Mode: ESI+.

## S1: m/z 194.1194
58.0657	183 C3H8N+
58.0683	55
60.0475	50
68.8950	37
82.9336	63
86.9750	41
107.0497	97 C7H7O+ (C4H9NO lost)
120.0816	71 C8H10N+ (C3H6O2 lost)
135.0450	919 C8H7O2+ (C3H9N lost)
141.9711	69
170.9751	81
176.0935	82
194.1189	999 precursor
Interpretation: [M]+ of C11H16NO2; a weak lead is (4-carboxyphenyl)methyl-trimethylazanium, C[N+](C)(C)Cc1ccc(C(=O)O)cc1 or something close to it. Confidence 0.52. tR 3.0 min.
Ranked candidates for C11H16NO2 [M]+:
  (4-carboxyphenyl)methyl-trimethylazanium, C[N+](C)(C)Cc1ccc(C(=O)O)cc1: 0.48
  (3-carboxyphenyl)methyl-trimethylazanium, C[N+](C)(C)Cc1cccc(C(=O)O)c1: 0.06
  not listed: 0.46

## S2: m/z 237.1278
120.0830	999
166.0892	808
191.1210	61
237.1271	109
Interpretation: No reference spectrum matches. Candidate ion formulas, none certain: C9H21N2O3S+ (78% of fragment height). tR 3.3 min.

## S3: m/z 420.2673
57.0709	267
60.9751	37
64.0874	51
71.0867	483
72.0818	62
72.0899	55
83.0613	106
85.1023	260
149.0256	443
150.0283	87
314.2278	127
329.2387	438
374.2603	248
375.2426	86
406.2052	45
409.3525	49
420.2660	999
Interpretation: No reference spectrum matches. Candidate ion formulas, none certain: C23H38N3O2S+ (76% of fragment height). Precursor loses CH2O2 to 374.2603. Low-mass fragments fit 85.1023 C6H13+, 83.0613 C4H7N2+, 72.0818 C4H10N+, 71.0867 C5H11+, 57.0709 C4H9+. tR 3.4 min.

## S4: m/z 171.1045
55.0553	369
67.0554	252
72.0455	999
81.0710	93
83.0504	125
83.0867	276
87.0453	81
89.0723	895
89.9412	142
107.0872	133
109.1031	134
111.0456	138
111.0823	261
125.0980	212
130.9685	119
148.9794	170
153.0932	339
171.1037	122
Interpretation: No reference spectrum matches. No formula scored well. Precursor loses H2O to 153.0932, CH2O2 to 125.0980, C2H4O2 to 111.0823, CH2O2 + H2O to 107.0872. Low-mass fragments fit 87.0453 C4H7O2+, 83.0867 C6H11+, 83.0504 C5H7O+, 81.0710 C6H9+, 67.0554 C5H7+, 55.0553 C4H7+. tR 3.6 min.

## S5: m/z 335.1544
81.0710	66 C6H9+
86.0978	115
95.0507	51
105.0715	71
107.0505	58
123.0459	999
125.0614	44
137.0620	133
149.0620	326
151.0774	53
157.1363	44
160.0544	65 C5H10N3OS+
161.0623	87 C7H13O2S+
163.0779	231 C7H15O2S+
175.0781	816 C8H15O2S+
189.0940	43 C9H17O2S+
193.0896	51
299.1324	727 C16H19N4S+ (2 H2O lost)
Interpretation: Best ion formula, uncertain: C16H23N4O2S+. This spectrum alone may not be enough to confirm it. Confidence 0.52. tR 3.7 min.

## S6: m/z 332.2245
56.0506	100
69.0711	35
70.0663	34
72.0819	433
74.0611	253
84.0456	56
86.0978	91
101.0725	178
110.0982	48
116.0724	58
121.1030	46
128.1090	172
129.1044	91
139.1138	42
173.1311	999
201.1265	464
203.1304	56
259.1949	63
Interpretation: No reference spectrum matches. Candidate ion formulas, none certain: C20H30NO3+ (64% of fragment height). Low-mass fragments fit 84.0456 C4H6NO+, 74.0611 C3H8NO+, 72.0819 C4H10N+, 56.0506 C3H6N+. tR 3.7 min.

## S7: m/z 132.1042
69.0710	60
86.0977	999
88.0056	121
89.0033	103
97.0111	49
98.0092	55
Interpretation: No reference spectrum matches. No formula scored well. Precursor loses CH2O2 to 86.0977. Low-mass fragments fit 69.0710 C5H9+. tR 3.7 min.

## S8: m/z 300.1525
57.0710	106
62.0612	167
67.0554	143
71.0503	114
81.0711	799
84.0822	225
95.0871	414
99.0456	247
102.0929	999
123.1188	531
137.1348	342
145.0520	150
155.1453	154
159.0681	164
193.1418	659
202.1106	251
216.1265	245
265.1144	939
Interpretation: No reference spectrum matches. No formula scored well. Precursor loses H2O + NH3 to 265.1144. Low-mass fragments fit 81.0711 C6H9+, 71.0503 C4H7O+, 67.0554 C5H7+, 62.0612 C2H8NO+, 57.0710 C4H9+. tR 3.9 min.

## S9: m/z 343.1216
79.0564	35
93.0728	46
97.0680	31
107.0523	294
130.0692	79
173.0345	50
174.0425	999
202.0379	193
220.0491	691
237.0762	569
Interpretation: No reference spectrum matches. Candidate ion formulas, none certain: C17H19N4O2S+ (65% of fragment height). tR 4.5 min.

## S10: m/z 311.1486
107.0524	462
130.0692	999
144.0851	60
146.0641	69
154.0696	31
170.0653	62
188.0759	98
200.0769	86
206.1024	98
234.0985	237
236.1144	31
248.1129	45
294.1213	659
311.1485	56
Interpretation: Best ion formula, uncertain: C14H24NaO6+. Another ion of the same compound would help confirm this. Some main peaks are unassigned, so the spectrum may be mixed. tR 4.5 min.

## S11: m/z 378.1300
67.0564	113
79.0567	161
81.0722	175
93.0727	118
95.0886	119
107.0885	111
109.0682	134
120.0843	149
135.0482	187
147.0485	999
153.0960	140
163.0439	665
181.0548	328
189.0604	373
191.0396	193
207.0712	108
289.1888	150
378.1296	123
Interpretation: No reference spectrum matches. Candidate ion formulas, none certain: C18H24N3O2S2+ (52% of fragment height). tR 4.5 min.

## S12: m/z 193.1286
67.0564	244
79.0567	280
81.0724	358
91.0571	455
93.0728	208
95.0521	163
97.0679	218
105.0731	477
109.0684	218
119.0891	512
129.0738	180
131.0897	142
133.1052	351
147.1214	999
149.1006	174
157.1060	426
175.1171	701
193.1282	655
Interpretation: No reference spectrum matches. No formula scored well. Precursor loses H2O to 175.1171. tR 4.6 min.

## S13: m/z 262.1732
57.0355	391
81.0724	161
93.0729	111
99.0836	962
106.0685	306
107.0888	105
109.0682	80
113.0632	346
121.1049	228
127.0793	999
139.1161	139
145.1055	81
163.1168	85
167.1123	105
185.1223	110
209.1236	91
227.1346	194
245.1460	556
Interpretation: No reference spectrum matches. No formula scored well. Precursor loses NH3 to 245.1460, H2O + NH3 to 227.1346. tR 4.7 min.

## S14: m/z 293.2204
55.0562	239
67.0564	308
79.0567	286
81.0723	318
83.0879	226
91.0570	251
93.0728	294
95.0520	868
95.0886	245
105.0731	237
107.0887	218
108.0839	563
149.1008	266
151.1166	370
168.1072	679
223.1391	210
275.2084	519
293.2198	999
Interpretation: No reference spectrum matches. No formula scored well. Precursor loses H2O to 275.2084. tR 5.3 min.

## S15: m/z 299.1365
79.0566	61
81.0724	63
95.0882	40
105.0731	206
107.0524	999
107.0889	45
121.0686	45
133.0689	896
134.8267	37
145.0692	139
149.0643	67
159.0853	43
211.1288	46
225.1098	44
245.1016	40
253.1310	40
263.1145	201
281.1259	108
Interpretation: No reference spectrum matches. No formula scored well. Precursor loses H2O to 281.1259, 2 H2O to 263.1145. tR 5.4 min.

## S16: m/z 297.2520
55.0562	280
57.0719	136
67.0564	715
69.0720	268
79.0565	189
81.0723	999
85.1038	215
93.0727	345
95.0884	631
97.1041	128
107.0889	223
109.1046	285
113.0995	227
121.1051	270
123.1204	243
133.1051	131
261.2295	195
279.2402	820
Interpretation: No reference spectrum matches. No formula scored well. Precursor loses H2O to 279.2402, 2 H2O to 261.2295. tR 5.8 min.

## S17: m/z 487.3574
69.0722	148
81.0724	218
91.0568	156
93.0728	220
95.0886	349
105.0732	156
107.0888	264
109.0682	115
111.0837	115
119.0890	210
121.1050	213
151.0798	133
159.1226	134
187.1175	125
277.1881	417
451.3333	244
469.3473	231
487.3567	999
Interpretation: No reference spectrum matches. No formula scored well. Precursor loses H2O to 469.3473, 2 H2O to 451.3333. tR 6.1 min.

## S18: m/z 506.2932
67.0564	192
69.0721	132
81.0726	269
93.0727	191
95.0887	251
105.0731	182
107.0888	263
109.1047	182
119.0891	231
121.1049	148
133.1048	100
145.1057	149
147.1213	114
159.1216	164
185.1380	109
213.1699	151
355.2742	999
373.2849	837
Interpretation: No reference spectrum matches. Candidate ion formulas, none certain: C28H44NO5S+ (42% of fragment height). tR 6.1 min.

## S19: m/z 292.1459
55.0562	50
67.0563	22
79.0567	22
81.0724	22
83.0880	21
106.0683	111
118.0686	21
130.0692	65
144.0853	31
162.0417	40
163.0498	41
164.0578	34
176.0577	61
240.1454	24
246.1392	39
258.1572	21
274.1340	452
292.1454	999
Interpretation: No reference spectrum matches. Candidate ion formulas, none certain: C16H23NO2P+ (21% of fragment height). Precursor loses H2O to 274.1340. tR 6.3 min.

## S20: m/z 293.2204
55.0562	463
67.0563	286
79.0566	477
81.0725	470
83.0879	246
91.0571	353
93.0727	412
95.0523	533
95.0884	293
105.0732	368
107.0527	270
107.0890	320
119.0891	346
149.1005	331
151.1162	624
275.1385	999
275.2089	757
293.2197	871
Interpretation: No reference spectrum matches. No formula scored well. Precursor loses H2O to 275.2089. tR 6.4 min.

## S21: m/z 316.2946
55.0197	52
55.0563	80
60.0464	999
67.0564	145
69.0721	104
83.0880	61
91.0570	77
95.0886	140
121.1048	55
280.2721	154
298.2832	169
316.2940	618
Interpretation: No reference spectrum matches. No formula scored well. Precursor loses H2O to 298.2832, 2 H2O to 280.2721. tR 6.4 min.

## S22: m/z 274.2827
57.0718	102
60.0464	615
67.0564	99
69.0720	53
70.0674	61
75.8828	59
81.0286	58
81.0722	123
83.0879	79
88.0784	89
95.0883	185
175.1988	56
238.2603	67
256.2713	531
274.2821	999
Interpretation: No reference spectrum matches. No formula scored well. Precursor loses H2O to 256.2713, 2 H2O to 238.2603. tR 6.5 min.

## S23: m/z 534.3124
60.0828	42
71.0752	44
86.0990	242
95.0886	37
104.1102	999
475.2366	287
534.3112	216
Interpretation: The ion is C24H50NNaO8P+. A better scan would help confirm this. Some main peaks are unassigned, so the spectrum may be mixed. tR 7.7 min.

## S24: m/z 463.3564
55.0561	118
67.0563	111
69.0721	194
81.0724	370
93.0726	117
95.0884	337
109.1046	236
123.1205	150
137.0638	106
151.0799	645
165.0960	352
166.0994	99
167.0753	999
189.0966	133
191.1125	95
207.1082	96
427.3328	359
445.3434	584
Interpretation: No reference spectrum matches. No formula scored well. Precursor loses H2O to 445.3434, 2 H2O to 427.3328. tR 8.2 min.

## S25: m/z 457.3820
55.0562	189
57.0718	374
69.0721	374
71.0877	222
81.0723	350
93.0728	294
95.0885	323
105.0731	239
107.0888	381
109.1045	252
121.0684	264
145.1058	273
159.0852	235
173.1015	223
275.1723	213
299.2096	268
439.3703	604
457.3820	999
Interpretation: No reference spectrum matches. No formula scored well. Precursor loses H2O to 439.3703. tR 8.6 min.

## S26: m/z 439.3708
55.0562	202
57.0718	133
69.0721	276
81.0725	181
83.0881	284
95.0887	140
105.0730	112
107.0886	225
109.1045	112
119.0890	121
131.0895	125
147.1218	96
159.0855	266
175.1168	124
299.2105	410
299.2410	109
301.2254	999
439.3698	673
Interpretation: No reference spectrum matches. Candidate ion formulas, none certain: C29H47N2O+ (19% of fragment height). tR 9.0 min.

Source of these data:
Species: Mus musculus
MS platform: Q Exactive
Title: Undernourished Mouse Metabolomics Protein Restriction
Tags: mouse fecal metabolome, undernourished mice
